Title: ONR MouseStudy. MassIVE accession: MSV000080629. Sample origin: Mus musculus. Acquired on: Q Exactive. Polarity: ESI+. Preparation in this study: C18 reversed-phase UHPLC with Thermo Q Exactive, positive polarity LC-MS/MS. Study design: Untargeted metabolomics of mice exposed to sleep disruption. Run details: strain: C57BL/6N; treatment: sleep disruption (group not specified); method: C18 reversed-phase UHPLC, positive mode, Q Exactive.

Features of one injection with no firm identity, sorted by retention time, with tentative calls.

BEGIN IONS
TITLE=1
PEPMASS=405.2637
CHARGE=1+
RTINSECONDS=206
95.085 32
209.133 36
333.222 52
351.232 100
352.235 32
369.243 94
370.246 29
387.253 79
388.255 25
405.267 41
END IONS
Mass differences fit H2O to 387.253, 2 H2O to 369.243, 3 H2O to 351.232. Small ions: 95.085 C7H11+. Formula: undetermined. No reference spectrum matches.

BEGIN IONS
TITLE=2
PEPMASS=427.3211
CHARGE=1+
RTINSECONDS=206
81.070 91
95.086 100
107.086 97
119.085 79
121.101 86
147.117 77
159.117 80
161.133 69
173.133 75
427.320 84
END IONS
Small ions: 173.133 C13H17+, 161.133 C12H17+, 159.117 C12H15+, 147.117 C11H15+, 119.085 C9H11+, 107.086 C8H11+, 95.086 C7H11+, 81.070 C6H9+. Formula: undetermined. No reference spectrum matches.

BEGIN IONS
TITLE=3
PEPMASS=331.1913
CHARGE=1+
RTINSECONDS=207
81.070 23 C6H9+
95.086 25 C7H11+
109.101 15 C8H13+
121.101 16
211.112 47 C15H15O+
267.174 100 C19H23O+
268.177 21
285.184 47 C19H25O2+
286.188 15
331.190 24 C20H27O4+ precursor
END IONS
C20H27O4+; most likely C20H26O4 as [M+H]+. No structure assigned.
Structure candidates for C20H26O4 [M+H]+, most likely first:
15-Hydroxy-7-oxodehydroabietic acid, CC(C)(O)c1ccc2c(c1)C(=O)CC1C(C)(C(=O)O)CCCC21C (17%)
C=C1C(=O)C23CCC4C(C)(C(=O)O)CCCC4(C)C2=CCC1(O)C3 (9%)
C=C(CO)c1ccc2c(c1)C(O)CC1C(C)(C(=O)O)CCCC21C (7%)
C=C1C(=O)C23CC1CC=C2C1(C)CCCC(C)(C(=O)O)C1C(O)C3 (4%)
something else (63%)

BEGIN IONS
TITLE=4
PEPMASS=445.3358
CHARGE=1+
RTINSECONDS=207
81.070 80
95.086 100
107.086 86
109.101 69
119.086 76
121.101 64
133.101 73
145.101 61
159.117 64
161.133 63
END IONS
Small ions: 161.133 C12H17+, 159.117 C12H15+, 145.101 C11H13+, 119.086 C9H11+, 109.101 C8H13+, 107.086 C8H11+, 95.086 C7H11+, 81.070 C6H9+. Formula: undetermined. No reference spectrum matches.

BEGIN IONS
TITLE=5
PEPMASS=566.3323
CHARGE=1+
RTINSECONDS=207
89.060 19 C4H9O2+
159.102 20 C8H15O3+
253.195 27 C19H25+
379.299 31
397.310 73
398.313 26
415.320 100
416.324 30
433.331 82
434.335 29
END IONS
Ion formula probably C27H52NO9S+. Likely class: Steroids and steroid derivatives.

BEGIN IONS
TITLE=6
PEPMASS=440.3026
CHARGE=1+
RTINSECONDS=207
81.070 55 C6H9+
84.081 77
95.086 68 C7H11+
107.086 53 C8H11+
109.101 48 C8H13+
119.086 47 C9H11+
177.054 61 C10H9O3+
351.232 100 C24H31O2+
369.242 69 C24H33O3+
387.254 75 C24H35O4+
END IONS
Ion formula probably C24H42NO6+. This scan alone may not settle the call.

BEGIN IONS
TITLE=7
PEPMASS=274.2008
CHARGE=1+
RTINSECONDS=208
81.070 87 C6H9+
95.085 100 C7H11+
105.070 71 C8H9+
107.085 78 C8H11+
109.101 54 C8H13+
145.101 63 C11H13+
147.117 76 C11H15+
159.117 54 C12H15+
219.138 66
229.142 89
END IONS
C14H28NO4+; most likely C14H24O4 as [M+NH4]+. No structure assigned.

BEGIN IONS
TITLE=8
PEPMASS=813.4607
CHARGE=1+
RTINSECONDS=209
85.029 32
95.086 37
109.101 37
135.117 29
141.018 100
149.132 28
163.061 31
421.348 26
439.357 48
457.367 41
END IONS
Small ions: 149.132 C11H17+, 135.117 C10H15+, 109.101 C8H13+, 95.086 C7H11+, 85.029 C4H5O2+. Formula: undetermined. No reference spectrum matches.

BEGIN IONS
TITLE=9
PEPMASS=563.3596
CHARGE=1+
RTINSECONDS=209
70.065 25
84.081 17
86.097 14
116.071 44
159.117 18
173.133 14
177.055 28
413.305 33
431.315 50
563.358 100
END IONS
Small ions: 173.133 C13H17+, 159.117 C12H15+, 116.071 C5H10NO2+, 86.097 C5H12N+, 84.081 C5H10N+, 70.065 C4H8N+. Formula: undetermined. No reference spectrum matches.

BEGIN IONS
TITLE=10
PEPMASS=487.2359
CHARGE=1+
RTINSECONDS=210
145.101 17 C11H13+
147.117 17 C11H15+
197.132 19 C15H17+
243.138 75 C16H19O2+
307.241 55 C23H31+
335.237 28
353.248 100
354.251 28
371.258 45
389.269 21 C24H37O4+
END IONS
C24H39O8S+; most likely C24H38O8S as [M+H]+. No structure assigned.

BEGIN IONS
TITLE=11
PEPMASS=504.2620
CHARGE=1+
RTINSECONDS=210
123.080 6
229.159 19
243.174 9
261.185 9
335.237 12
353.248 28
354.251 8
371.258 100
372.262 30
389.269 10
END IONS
Composition C24H42NO8S+; not identified further.

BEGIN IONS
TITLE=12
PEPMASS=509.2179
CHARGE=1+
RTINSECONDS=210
81.070 7 C6H9+
95.086 8 C7H11+
104.107 9
109.101 8 C8H13+
120.066 18
125.096 7 C8H13O+
184.073 24 C9H12O4+•
277.216 12 C18H29O2+
411.251 100 C24H36NaO4+
412.254 29
END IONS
C24H38NaO8S+; most likely C24H38O8S as [M+Na]+. No structure assigned. This scan alone may not settle the call.
Structure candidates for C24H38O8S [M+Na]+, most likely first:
CC(CCC(=O)O)C1CCC2C3C(O)CC4CC(OS(=O)(=O)O)CCC4(C)C3CC(=O)C12C (in silico) (10%)
CC(CCC(=O)O)C1CCC2C3C(OS(=O)(=O)O)CC4CC(=O)CCC4(C)C3CC(O)C12C (10%)
something else (80%)

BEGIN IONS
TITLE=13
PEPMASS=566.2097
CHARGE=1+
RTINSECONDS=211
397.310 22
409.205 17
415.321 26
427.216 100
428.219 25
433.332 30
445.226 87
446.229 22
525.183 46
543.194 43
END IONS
Ion formula probably C31H33O10+. The selected precursor is its M+1 isotope peak.

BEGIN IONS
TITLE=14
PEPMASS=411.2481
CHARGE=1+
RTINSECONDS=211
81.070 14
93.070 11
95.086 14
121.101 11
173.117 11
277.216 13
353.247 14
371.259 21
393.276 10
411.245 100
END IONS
Small ions: 95.086 C7H11+, 93.070 C7H9+, 81.070 C6H9+. Formula: undetermined. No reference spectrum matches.

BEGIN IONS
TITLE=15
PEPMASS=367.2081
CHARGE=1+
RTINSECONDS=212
81.070 4 C6H9+
95.086 4 C7H11+
131.049 5 C9H7O+
269.190 4
287.200 4
315.233 4
332.223 8
349.199 7 C18H30NaO5+
350.234 13
367.209 100 C18H32NaO6+ precursor
END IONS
C18H32NaO6+; most likely C18H32O6 as [M+Na]+. No structure assigned. This scan alone may not settle the call.

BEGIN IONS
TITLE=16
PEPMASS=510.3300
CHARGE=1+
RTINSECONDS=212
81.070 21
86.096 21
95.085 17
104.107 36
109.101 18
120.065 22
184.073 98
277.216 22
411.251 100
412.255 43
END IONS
Small ions: 120.065 C4H10NO3+, 109.101 C8H13+, 104.107 C5H14NO+, 95.085 C7H11+, 86.096 C5H12N+, 81.070 C6H9+. Formula: undetermined. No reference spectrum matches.

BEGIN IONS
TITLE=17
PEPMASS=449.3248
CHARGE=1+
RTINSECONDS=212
81.070 51 C6H9+
95.086 55 C7H11+
107.086 49 C8H11+
121.101 43
137.046 64
159.117 44 C12H15+
253.195 42
271.205 100 C19H27O+
395.294 60 C27H39O2+
413.306 70 C27H41O3+
END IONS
Composition C27H45O5+; not identified further. Likely class: Steroids and steroid derivatives. This scan alone may not settle the call.

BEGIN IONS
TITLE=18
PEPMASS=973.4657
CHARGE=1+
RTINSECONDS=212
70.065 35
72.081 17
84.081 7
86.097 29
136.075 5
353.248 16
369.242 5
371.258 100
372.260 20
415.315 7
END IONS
Small ions: 86.097 C5H12N+, 84.081 C5H10N+, 72.081 C4H10N+, 70.065 C4H8N+. Formula: undetermined. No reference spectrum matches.

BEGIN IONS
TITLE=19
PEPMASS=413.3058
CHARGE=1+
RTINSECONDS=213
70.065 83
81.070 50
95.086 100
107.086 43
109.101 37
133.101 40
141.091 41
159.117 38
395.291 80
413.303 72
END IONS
Small ions: 159.117 C12H15+, 141.091 C8H13O2+, 109.101 C8H13+, 107.086 C8H11+, 95.086 C7H11+, 81.070 C6H9+, 70.065 C4H8N+. Formula: undetermined. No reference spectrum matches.

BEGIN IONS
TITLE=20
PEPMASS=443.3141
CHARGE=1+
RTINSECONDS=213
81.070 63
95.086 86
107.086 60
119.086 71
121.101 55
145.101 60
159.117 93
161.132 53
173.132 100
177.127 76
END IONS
Small ions: 173.132 C13H17+, 161.132 C12H17+, 159.117 C12H15+, 145.101 C11H13+, 119.086 C9H11+, 107.086 C8H11+, 95.086 C7H11+, 81.070 C6H9+. Formula: undetermined. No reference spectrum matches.

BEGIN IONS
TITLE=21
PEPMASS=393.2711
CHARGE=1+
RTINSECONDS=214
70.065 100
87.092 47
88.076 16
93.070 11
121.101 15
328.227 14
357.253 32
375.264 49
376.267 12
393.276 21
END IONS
Small ions: 93.070 C7H9+, 88.076 C4H10NO+, 87.092 C4H11N2+, 70.065 C4H8N+. Formula candidates: C18H33N8O2+ 0.22. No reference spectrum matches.

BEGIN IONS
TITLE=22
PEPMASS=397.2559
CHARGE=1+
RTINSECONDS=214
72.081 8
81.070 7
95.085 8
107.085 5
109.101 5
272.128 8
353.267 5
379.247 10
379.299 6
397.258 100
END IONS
Mass differences fit H2O to 379.247, CO2 to 353.267. Small ions: 109.101 C8H13+, 107.085 C8H11+, 95.085 C7H11+, 81.070 C6H9+, 72.081 C4H10N+. Formula: undetermined. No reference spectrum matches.

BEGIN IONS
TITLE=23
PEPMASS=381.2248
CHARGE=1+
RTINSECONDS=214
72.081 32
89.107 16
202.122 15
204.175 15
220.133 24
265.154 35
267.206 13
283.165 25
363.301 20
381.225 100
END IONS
Small ions: 89.107 C4H13N2+, 72.081 C4H10N+. Formula candidates: C17H29N6O4+ 0.08. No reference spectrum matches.

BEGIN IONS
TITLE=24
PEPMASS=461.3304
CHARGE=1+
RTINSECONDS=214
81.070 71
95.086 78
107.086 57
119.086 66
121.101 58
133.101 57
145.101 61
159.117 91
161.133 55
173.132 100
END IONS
Small ions: 173.132 C13H17+, 161.133 C12H17+, 159.117 C12H15+, 145.101 C11H13+, 119.086 C9H11+, 107.086 C8H11+, 95.086 C7H11+, 81.070 C6H9+. Formula candidates: C25H49O5S+ 0.21. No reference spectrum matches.

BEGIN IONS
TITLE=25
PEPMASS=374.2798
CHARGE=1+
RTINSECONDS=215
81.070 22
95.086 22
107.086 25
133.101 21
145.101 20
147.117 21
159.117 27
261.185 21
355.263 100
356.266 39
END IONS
Small ions: 159.117 C12H15+, 147.117 C11H15+, 145.101 C11H13+, 107.086 C8H11+, 95.086 C7H11+, 81.070 C6H9+. Formula: undetermined. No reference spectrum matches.

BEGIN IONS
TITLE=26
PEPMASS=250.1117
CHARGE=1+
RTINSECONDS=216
69.070 13 C5H9+
182.049 100 C6H8N5S+
183.053 7
194.049 17 C7H8N5S+
250.112 50 C11H16N5S+ precursor
END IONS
Tentatively N-(3-methylbut-2-enyl)-2-methylsulfanyl-7H-purin-6-amine, CSc1nc(NCC=C(C)C)c2[nH]cnc2n1 (C11H15N5S, [M+H]+).
Structure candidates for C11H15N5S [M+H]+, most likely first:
N-(3-methylbut-2-enyl)-2-methylsulfanyl-7H-purin-6-amine, CSc1nc(NCC=C(C)C)c2[nH]cnc2n1 (62%)
something else (38%)

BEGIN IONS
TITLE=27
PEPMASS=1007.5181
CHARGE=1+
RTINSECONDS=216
335.236 11
353.248 41
354.251 8
371.258 100 C24H35O3+
372.261 22
389.270 10 C24H37O4+
406.295 9 C24H40NO4+
424.306 85
425.309 18
504.262 13
END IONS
Ion formula probably C48H83N2O16S2+.
Structure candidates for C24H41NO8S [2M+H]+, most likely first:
CC(CCC(=O)O)C1CCC2C3C(O)CC4CC(N)(OS(=O)(=O)O)CCC4(C)C3CC(O)C12C (in silico) (16%)
something else (84%)

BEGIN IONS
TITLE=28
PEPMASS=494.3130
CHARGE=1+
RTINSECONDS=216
81.070 68 C6H9+
95.086 76 C7H11+
107.085 54 C8H11+
109.101 87 C8H13+
182.081 51 C9H12NO3+
245.154 88 C16H21O2+
258.185 49 C17H24NO+
287.163 100 C18H23O3+
304.190 77 C18H26NO3+
312.195 57
END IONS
Ion formula probably C27H44NO7+. This scan alone may not settle the call.

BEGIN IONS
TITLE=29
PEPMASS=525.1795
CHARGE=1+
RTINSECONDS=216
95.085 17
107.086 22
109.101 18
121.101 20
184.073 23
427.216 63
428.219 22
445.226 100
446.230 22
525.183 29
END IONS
Small ions: 109.101 C8H13+, 107.086 C8H11+, 95.085 C7H11+. Formula: undetermined. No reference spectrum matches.

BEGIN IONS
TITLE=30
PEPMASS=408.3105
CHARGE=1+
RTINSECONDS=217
107.085 5 C8H11+
145.101 5 C11H13+
159.117 6 C12H15+
213.164 9 C16H21+
241.195 5
337.252 6 C24H33O+
355.263 100 C24H35O2+
356.267 29
373.274 26 C24H37O3+
374.277 9
END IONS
[M+NH4]+ of C24H38O4; a weak lead is 7alpha-hydroxy-3-oxo-5beta-cholan-24-oate, CC(CCC(=O)O)C1CCC2C3C(O)CC4CC(=O)CCC4(C)C3CCC12C or something close to it.
Structure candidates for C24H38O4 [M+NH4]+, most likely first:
Apocholic acid, CC(CCC(=O)O)C1CCC2=C3CCC4CC(O)CCC4(C)C3CC(O)C21C (30%)
7alpha-hydroxy-3-oxo-5beta-cholan-24-oate, CC(CCC(=O)O)C1CCC2C3C(O)CC4CC(=O)CCC4(C)C3CCC12C (12%)
something else (58%)

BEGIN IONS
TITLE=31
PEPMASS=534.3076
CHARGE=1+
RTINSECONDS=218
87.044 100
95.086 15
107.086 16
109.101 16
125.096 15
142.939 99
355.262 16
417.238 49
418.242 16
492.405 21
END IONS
Small ions: 109.101 C8H13+, 107.086 C8H11+, 95.086 C7H11+, 87.044 C4H7O2+. Formula: undetermined. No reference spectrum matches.

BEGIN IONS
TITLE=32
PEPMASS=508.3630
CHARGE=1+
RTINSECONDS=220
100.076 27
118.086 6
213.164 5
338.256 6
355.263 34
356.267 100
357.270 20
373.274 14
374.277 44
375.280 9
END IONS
C29H50NO6+; most likely C29H49NO6 as [M+H]+. No structure assigned. Much of the strong signal is not assigned to this ion.

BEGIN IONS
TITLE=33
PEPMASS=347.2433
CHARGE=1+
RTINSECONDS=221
67.055 13 C5H7+
81.070 24 C6H9+
95.086 20 C7H11+
109.101 16 C8H13+
121.101 19
133.101 14
275.200 71 C18H27O2+
276.204 15
293.211 100 C18H29O3+
294.214 22
END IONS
C18H35O6+; most likely C18H34O6 as [M+H]+. No structure assigned.
Structure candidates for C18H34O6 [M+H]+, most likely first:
Phloionic acid, O=C(O)CCCCCCCC(O)C(O)CCCCCCCC(=O)O (30%)
something else (70%)

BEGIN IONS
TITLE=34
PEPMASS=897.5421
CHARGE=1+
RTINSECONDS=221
213.164 5 C16H21+
337.253 5 C24H33O+
355.263 100 C24H35O2+
356.267 28
373.274 66 C24H37O3+
374.277 17
END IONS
Ion formula probably C48H78N2NaO12+. Another ion of the same compound would help confirm this.
